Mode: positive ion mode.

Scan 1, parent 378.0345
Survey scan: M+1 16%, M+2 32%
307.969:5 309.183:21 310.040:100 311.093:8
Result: Reads as inorganic or metal-containing ion. A better scan would help confirm this. Confidence 0.78. Retention time: 44.0 min. Collision energy 35.

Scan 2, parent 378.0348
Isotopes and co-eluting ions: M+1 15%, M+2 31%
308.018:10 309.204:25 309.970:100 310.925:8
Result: Reads as inorganic or metal-containing ion. A better scan would help confirm this. Confidence 0.78. Retention time: 44.0 min. Collision energy 35.

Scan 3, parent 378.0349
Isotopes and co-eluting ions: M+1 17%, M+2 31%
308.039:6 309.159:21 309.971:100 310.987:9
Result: Reads as inorganic or metal-containing ion. A better scan would help confirm this. Confidence 0.78. Retention time: 43.9 min. Collision energy 35.

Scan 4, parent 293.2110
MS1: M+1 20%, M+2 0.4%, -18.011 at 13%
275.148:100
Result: Tentative composition C18H29O3+. A better scan would help confirm this. Some main peaks are unassigned, so the spectrum may be mixed. Retention time: 43.7 min. Collision energy 35.

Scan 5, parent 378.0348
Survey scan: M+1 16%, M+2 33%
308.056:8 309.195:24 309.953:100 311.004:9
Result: Reads as inorganic or metal-containing ion. A better scan would help confirm this. Confidence 0.78. Retention time: 43.8 min. Collision energy 35.

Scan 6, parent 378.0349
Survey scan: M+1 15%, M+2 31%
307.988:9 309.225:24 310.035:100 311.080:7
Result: Reads as inorganic or metal-containing ion. A better scan would help confirm this. Confidence 0.78. Retention time: 43.9 min. Collision energy 35.

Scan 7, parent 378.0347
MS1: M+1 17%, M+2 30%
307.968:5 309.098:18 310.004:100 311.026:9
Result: Reads as inorganic or metal-containing ion. A better scan would help confirm this. Confidence 0.78. Retention time: 43.8 min. Collision energy 35.

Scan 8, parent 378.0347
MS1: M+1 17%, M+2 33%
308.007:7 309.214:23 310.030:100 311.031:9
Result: Reads as inorganic or metal-containing ion. A better scan would help confirm this. Confidence 0.78. Retention time: 43.9 min. Collision energy 35.

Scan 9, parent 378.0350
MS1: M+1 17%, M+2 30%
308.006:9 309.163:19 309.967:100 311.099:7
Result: Reads as inorganic or metal-containing ion. A better scan would help confirm this. Confidence 0.78. Retention time: 43.7 min. Collision energy 35.

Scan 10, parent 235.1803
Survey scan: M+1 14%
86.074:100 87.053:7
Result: Tentative composition C14H23N2O+. Confidence 0.61. Retention time: 43.8 min. Collision energy 35.

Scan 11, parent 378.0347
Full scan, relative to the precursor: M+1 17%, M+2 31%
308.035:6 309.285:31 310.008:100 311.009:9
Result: Reads as inorganic or metal-containing ion. A better scan would help confirm this. Confidence 0.78. Retention time: 43.8 min. Collision energy 35.

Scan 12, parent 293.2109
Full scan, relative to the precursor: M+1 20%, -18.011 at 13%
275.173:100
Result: Tentative composition C18H29O3+. A better scan would help confirm this. Some main peaks are unassigned, so the spectrum may be mixed. Retention time: 43.7 min. Collision energy 35.

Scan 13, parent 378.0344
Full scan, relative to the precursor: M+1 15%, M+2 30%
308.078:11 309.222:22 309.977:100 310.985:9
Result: Reads as inorganic or metal-containing ion. A better scan would help confirm this. Confidence 0.78. Retention time: 43.9 min. Collision energy 35.

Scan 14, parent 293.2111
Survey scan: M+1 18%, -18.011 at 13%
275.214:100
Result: Tentative composition C18H29O3+. A better scan would help confirm this. Some main peaks are unassigned, so the spectrum may be mixed. Retention time: 43.7 min. Collision energy 35.

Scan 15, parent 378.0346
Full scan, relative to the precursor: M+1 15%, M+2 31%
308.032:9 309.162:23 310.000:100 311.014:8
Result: Reads as inorganic or metal-containing ion. A better scan would help confirm this. Confidence 0.78. Retention time: 44.0 min. Collision energy 35.

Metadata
Listed for the study as a whole: Jatropha curcas, blank sample
Mass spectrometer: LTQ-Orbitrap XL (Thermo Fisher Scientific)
Run details: tissue: fruit; isolate: KDRI2022_SE15_JC0001; dev stage: stage 1 (female flower-buds); organism: Jatropha curcas
Dataset: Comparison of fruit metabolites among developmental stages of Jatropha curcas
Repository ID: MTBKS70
